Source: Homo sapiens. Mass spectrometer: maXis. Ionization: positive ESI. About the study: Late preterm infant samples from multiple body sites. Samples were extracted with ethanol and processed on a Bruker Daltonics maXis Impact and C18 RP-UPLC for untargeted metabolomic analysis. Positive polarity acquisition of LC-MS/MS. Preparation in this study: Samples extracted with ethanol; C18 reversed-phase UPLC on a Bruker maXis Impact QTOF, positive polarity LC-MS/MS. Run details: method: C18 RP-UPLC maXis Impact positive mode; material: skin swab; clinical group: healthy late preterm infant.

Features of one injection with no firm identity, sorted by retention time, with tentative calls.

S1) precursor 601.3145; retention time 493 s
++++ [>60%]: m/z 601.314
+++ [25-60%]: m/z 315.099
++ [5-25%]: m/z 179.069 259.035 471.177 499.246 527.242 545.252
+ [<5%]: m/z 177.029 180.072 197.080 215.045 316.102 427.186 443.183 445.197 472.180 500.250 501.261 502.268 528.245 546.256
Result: Likely formula C28H51O10P ([M+Na]+, ion C28H51NaO10P+). A better scan would help confirm this. Confidence 0.78.
Peaks:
  427.186 = C19H33NaO7P+
  443.183 = C19H33NaO8P+
  471.177 = C20H33NaO9P+
  527.242 = C24H41NaO9P+ (C4H10O lost)
  545.252 = C24H43NaO10P+ (C4H8 lost)
  601.314 = C28H51NaO10P+ (precursor)

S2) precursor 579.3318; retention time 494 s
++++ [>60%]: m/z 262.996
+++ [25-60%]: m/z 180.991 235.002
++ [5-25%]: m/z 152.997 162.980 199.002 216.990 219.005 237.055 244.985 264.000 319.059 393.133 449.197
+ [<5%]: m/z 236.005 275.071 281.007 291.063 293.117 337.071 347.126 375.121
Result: Likely formula C28H51O10P ([M+H]+, ion C28H52O10P+). A better scan would help confirm this. Confidence 0.79.
Peaks:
  152.997 = C3H6O5P+
  162.980 = C4H4O5P+
  180.991 = C4H6O6P+
  216.990 = C7H6O6P+
  219.005 = C7H8O6P+
  244.985 = C8H6O7P+
  393.133 = C16H26O9P+
  449.197 = C20H34O9P+
Candidates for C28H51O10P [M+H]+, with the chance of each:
  CCCCOC(=O)CC(C(=O)OCCCC)P(=O)(OCCCC)C(CC(=O)OCCCC)C(=O)OCCCC (in silico), p=0.13
  other, p=0.87

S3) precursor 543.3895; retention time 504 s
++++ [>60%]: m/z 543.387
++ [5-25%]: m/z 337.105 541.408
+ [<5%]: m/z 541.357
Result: Tentative composition C28H56NaO8+. This ion alone may not settle the call.

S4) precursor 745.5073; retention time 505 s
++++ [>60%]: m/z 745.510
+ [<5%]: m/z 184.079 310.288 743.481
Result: Ion formula C38H74NaO12+; adduct and structure open. This ion alone may not settle the call.

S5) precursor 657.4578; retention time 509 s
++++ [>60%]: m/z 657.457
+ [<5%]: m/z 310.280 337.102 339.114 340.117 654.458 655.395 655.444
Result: Tentative composition C34H66NaO10+. A better scan would help confirm this.

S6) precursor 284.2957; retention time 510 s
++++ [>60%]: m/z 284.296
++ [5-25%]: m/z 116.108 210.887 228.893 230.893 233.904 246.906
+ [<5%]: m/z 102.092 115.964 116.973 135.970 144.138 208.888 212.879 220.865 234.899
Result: Tentative composition C18H38NO+.

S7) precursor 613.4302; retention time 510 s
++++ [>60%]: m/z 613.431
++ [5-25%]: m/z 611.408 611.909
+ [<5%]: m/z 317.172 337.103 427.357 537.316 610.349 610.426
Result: Tentative composition C32H62NaO9+. This ion alone may not settle the call.

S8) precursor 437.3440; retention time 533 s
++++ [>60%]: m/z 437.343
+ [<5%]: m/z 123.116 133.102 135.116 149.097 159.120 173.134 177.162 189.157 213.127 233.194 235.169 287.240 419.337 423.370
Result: Tentative composition C30H45O2+. Confidence 0.61.
Peaks:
  123.116 = C9H15+
  133.102 = C10H13+
  135.116 = C10H15+
  149.097 = C10H13O+
  173.134 = C13H17+
  177.162 = C13H21+
  213.127 = C15H17O+
  235.169 = C15H23O2+
  287.240 = C20H31O+
  437.343 = C30H45O2+ (precursor)

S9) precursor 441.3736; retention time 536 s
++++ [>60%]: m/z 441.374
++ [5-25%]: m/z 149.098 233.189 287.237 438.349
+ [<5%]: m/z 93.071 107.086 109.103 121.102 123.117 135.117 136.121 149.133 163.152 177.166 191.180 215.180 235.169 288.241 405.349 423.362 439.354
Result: Ion formula C30H49O2+; adduct and structure open. A better scan would help confirm this. Confidence 0.93.
Peaks:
  93.071 = C7H9+
  107.086 = C8H11+
  109.103 = C8H13+
  121.102 = C9H13+
  123.117 = C9H15+
  135.117 = C10H15+
  149.098 = C10H13O+
  149.133 = C11H17+
  177.166 = C13H21+
  191.180 = C14H23+
  215.180 = C16H23+
  233.189 = C16H25O+
  235.169 = C15H23O2+
  287.237 = C20H31O+
  405.349 = C30H45+ (2 H2O lost)
  423.362 = C30H47O+ (H2O lost)
  441.374 = C30H49O2+ (precursor)
Candidates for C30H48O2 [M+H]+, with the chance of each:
  11-oxo-alpha-amyrin, CC1CCC2(C)CCC3(C)C(=CC(=O)C4C5(C)CCC(O)C(C)(C)C5CCC43C)C2C1C, p=0.12
  other, p=0.88

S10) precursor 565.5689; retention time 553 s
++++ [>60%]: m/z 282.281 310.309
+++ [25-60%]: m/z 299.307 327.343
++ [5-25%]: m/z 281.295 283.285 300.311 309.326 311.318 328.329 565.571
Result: [M+H]+ of C36H72N2O2; probably N-[2-(hexadecanoylamino)ethyl]octadecanamide, CCCCCCCCCCCCCCCCCC(=O)NCCNC(=O)CCCCCCCCCCCCCCC or a near isomer. Class: Fatty Acyls. Confidence 0.73.
Peaks:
  281.295 = C18H37N2+
  282.281 = C18H36NO+
  299.307 = C18H39N2O+
  309.326 = C20H41N2+
  310.309 = C20H40NO+
  565.571 = C36H73N2O2+ (precursor)
Candidates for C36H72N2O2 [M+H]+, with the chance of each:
  N-[2-(hexadecanoylamino)ethyl]octadecanamide, CCCCCCCCCCCCCCCCCC(=O)NCCNC(=O)CCCCCCCCCCCCCCC, p=0.73
  other, p=0.27

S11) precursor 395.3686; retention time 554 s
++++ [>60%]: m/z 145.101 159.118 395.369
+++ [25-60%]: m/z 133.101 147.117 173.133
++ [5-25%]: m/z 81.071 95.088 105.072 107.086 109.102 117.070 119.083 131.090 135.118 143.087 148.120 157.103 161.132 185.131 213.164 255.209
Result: Tentative composition C29H47+. Class: Steroids and steroid derivatives. Confidence 0.88.
Peaks:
  81.071 = C6H9+
  95.088 = C7H11+
  105.072 = C8H9+
  107.086 = C8H11+
  109.102 = C8H13+
  117.070 = C9H9+
  133.101 = C10H13+
  135.118 = C10H15+
  143.087 = C11H11+
  145.101 = C11H13+
  147.117 = C11H15+
  157.103 = C12H13+
  159.118 = C12H15+
  161.132 = C12H17+
  173.133 = C13H17+
  185.131 = C14H17+
  213.164 = C16H21+
  255.209 = C19H27+
  395.369 = C29H47+ (precursor)
Candidates, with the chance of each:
  Ikshusterol, CCC(CCC(C)C1CCC2C3C(O)C=C4CC(O)CCC4(C)C3CCC12C)C(C)C as [M+H-2H2O]+, p=0.19
  Stigmast-4-ene-3,6-diol, CCC(CCC(C)C1CCC2C3CC(O)C4=CC(O)CCC4(C)C3CCC12C)C(C)C as [M+H-2H2O]+, p=0.04
  CCC(CCC(C)C1CCC2C3C=CC4=CC=CCC4(C)C3CCC12C)C(C)C as [M+H]+, p=0.04
  other, p=0.73

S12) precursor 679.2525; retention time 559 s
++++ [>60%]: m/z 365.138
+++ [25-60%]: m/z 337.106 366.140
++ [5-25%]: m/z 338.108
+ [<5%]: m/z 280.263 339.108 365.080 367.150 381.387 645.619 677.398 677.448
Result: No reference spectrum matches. Tentative formulas, best first: C40H39O10+ (77% of fragment height).

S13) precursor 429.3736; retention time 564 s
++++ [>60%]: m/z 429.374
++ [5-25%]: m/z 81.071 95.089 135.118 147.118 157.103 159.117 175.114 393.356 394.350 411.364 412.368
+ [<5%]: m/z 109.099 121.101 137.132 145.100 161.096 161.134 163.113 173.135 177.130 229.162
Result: [M+H]+ of C29H48O2; a weak lead is CCC(CCC(C)C1CCC2C3C(=O)C=C4CC(O)CCC4(C)C3CCC12C)C(C)C or something close to it. Class: Steroids and steroid derivatives. Confidence 0.50.
Peaks:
  81.071 = C6H9+
  121.101 = C9H13+
  135.118 = C10H15+
  137.132 = C10H17+
  145.100 = C11H13+
  147.118 = C11H15+
  157.103 = C12H13+
  159.117 = C12H15+
  161.096 = C11H13O+
  161.134 = C12H17+
  163.113 = C11H15O+
  173.135 = C13H17+
  175.114 = C12H15O+
  393.356 = C29H45+ (2 H2O lost)
  411.364 = C29H47O+ (H2O lost)
  429.374 = C29H49O2+ (precursor)
Candidates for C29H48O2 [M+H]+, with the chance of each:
  CCC(CCC(C)C1CCC2C3C(=O)C=C4CC(O)CCC4(C)C3CCC12C)C(C)C, p=0.24
  6alpha-hydroxystigmast-4-en-3-one, CCC(CCC(C)C1CCC2C3CC(O)C4=CC(=O)CCC4(C)C3CCC12C)C(C)C, p=0.10
  CCC(CCC(C)C1CCC2C3C(C=O)=C4CC(O)CCC4(C)C3CCC12C)C(C)C, p=0.05
  other, p=0.61

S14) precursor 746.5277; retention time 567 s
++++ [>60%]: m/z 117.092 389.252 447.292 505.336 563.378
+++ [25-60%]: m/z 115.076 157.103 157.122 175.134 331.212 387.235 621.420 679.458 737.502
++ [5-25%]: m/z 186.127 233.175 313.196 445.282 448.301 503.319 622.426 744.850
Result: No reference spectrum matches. Tentative formulas, best first: C40H77NO9P+ (91% of fragment height).

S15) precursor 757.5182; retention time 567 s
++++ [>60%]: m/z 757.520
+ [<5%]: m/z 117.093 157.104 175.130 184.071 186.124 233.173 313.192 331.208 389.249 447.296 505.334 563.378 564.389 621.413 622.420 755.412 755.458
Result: Tentative composition C42H75N2NaO6P+. This ion alone may not settle the call. Confidence 0.78.
Peaks:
  117.093 = C6H13O2+
  186.124 = C11H17NNa+
  757.520 = C42H75N2NaO6P+ (precursor)

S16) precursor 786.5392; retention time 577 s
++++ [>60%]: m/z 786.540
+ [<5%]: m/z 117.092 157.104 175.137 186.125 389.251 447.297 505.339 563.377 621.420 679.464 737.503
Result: Tentative composition C44H78NNaO7P+. This ion alone may not settle the call.

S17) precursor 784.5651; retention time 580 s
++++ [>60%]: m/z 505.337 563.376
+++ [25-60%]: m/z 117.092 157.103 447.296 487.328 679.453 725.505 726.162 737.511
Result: Tentative composition C44H83NO6PS+. A better scan would help confirm this.

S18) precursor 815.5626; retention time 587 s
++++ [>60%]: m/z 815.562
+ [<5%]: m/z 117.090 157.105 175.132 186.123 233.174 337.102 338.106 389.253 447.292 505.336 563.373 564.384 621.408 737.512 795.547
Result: Tentative composition C46H81NaO8P+. This ion alone may not settle the call.

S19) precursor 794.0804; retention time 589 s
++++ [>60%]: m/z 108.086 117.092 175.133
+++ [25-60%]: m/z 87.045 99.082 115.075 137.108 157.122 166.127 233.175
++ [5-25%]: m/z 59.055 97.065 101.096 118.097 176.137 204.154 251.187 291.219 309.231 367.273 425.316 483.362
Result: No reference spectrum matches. Formula: undetermined. Fragments with one fitting formula: 137.108 C8H13N2+, 87.045 C4H7O2+.

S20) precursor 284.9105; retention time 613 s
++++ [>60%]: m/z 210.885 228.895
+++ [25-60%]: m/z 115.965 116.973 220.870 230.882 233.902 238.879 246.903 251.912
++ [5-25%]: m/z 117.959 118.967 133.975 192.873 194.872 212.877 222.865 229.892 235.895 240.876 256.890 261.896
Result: Reads as inorganic or metal-containing ion. Confidence 0.80.

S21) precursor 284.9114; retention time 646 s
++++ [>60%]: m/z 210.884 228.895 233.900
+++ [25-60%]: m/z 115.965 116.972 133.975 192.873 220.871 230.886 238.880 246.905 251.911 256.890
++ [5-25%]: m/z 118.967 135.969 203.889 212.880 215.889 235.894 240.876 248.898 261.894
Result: Reads as inorganic or metal-containing ion. Confidence 0.80.

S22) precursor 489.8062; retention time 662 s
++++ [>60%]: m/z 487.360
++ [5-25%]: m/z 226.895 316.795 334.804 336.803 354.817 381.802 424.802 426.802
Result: Reads as inorganic or metal-containing ion. Confidence 0.80.
